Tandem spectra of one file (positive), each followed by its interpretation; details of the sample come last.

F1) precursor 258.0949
258.0950 999 C9H17NNaO6+ precursor
240.1597 46
240.1227 43
240.0872 78
240.0492 36
226.0686 38 C8H13NNaO5+ (loss of CH4O)
198.1495 43
138.0549 56 C7H8NO2+
126.0549 36 C6H8NO2+
116.0708 58 C5H10NO2+
112.0509 37
86.0971 37 C5H12N+
84.0815 45 C5H10N+
84.0452 34 C4H6NO+
Call: Ion formula probably C9H17NNaO6+. This ion alone may not settle the call. RT 67 s.

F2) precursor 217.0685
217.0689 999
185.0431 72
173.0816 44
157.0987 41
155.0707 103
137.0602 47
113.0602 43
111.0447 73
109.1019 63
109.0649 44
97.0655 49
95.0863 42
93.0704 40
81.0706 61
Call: Ion formula probably C7H14NaO6+. A better scan would help confirm this. RT 60 s.

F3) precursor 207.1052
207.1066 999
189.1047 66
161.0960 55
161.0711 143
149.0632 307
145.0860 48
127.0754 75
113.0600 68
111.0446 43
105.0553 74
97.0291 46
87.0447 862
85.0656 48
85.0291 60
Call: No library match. Candidate ion formulas, none certain: C9H19O3S+ (score 0.77, explains 71%). The first would be C9H18O3S as [M+H]+. If C9H19O3S+: fragments: 149.0632 C6H13O2S+, 145.0860 C7H13O3+, 127.0754 C7H11O2+, 113.0600 C6H9O2+, 111.0446 C6H7O2+, 105.0553 C4H9O3+, 97.0291 C5H5O2+, 87.0447 C4H7O2+, 85.0656 C5H9O+, 85.0291 C4H5O2+. RT 57 s.

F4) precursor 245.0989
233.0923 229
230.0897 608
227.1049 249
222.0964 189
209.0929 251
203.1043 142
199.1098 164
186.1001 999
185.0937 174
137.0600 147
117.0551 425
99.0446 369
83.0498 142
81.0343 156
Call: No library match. Formula: undetermined. Small ions: 117.0551 C5H9O3+, 83.0498 C5H7O+. RT 66 s.

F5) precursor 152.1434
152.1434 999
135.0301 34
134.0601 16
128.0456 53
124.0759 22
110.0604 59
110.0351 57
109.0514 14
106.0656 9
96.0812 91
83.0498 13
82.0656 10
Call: Ion formula probably C10H18N+. Possibly formed in the source. RT 65 s.

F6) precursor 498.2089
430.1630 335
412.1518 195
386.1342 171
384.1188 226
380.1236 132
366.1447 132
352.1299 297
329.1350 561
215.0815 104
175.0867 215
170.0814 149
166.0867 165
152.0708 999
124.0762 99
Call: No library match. Formula: undetermined. Small ions: 170.0814 C8H12NO3+, 152.0708 C8H10NO2+, 124.0762 C7H10NO+. RT 56 s.

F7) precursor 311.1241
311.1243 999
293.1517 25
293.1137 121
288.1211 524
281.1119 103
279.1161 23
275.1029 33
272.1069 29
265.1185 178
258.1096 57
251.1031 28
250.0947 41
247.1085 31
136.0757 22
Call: C14H19N2O6+; most likely C14H18N2O6 as [M+H]+. No structure assigned. RT 55 s.

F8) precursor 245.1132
245.1147 999 C10H17N2O5+ precursor
233.0926 51
230.0895 145 C9H14N2O5+•
227.1043 40
222.0960 29
209.0925 51 C10H13N2O3+ (loss of 2 H2O)
199.1093 27 C9H15N2O3+ (loss of CH2O2)
197.0926 26 C9H13N2O3+ (loss of CH4O2)
186.1000 209
185.0942 23
137.0714 28 C7H9N2O+
117.0550 59 C5H9O3+
99.0447 44 C5H7O2+
81.0343 21 C5H5O+
Call: [M+H]+ of C10H16N2O5, probably palythine, COC1C(=N)CC(O)(CO)CC1=NCC(=O)O. RT 65 s.
Structure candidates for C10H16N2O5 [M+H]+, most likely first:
palythine, COC1C(=N)CC(O)(CO)CC1=NCC(=O)O (0.83)
5,6-dihydrothymidine, CC1CN(C2CC(O)C(CO)O2)C(=O)N=C1O (0.09)
none of these (0.08)

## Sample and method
Source given for the study: environmental samples
MS platform: Q Exactive
Preparation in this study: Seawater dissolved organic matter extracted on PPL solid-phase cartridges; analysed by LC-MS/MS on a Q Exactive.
Extract: PPL solid phase extraction
Setting: coastal survey (SMART)
Material: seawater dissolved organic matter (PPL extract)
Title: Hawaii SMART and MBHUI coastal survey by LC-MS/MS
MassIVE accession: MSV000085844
